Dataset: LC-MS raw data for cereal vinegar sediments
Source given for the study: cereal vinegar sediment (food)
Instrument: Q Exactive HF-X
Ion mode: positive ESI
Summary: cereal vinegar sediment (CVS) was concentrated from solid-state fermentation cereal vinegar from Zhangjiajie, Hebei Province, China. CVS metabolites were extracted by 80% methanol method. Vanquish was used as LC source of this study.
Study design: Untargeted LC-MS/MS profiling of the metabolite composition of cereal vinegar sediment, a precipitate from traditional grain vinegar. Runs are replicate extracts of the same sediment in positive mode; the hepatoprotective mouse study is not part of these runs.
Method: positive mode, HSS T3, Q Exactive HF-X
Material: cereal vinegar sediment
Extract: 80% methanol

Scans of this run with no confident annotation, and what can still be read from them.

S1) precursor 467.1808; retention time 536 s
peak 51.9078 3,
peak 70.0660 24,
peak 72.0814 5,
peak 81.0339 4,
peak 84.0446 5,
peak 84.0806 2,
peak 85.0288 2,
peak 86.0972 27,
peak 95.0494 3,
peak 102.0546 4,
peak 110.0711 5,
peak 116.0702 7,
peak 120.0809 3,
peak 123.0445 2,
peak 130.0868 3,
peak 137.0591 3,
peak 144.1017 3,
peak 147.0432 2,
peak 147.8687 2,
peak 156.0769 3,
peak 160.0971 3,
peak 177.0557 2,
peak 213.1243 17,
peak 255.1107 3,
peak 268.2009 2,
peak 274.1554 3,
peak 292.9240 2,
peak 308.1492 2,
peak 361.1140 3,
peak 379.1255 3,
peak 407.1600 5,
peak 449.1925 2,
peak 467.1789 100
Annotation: By mass alone: 120.0809 C8H10N+, 110.0711 C5H8N3+, 95.0494 C6H7O+, 86.0972 C5H12N+, 84.0446 C4H6NO+, 81.0339 C5H5O+, 72.0814 C4H10N+, 70.0660 C4H8N+. Often a marker: 110.0711 (histidine immonium), 86.0972 (leucine or isoleucine immonium), 84.0446 (glutamate or glutamine fragment); isomers are possible.

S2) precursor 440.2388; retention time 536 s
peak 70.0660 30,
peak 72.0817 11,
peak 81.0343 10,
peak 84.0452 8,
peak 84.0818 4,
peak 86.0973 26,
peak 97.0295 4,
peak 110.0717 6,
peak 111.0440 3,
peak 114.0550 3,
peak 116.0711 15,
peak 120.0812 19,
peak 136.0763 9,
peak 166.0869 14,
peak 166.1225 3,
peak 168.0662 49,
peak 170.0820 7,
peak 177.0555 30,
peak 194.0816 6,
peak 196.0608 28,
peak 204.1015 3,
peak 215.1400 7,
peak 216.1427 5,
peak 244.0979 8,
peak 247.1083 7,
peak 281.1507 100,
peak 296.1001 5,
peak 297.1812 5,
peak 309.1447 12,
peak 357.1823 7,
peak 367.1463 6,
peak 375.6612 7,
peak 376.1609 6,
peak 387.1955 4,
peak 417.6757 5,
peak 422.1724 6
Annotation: Best ion formula, uncertain: C21H34N3O7+. This ion alone may not settle the call. Confidence 0.69.

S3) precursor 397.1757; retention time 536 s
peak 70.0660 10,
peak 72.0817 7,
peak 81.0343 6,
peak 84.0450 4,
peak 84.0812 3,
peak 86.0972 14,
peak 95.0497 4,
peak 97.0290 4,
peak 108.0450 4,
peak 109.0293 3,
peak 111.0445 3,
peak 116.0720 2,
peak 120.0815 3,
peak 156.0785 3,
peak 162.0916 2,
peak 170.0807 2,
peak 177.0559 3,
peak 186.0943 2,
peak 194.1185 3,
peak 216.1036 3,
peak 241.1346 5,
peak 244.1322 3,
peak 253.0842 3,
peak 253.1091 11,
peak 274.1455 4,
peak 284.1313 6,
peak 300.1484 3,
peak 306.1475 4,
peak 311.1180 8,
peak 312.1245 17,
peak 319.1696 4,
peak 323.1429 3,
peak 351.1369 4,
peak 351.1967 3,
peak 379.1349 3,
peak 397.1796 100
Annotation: Best ion formula, uncertain: C22H25N2O5+. This ion alone may not settle the call. Confidence 0.87.
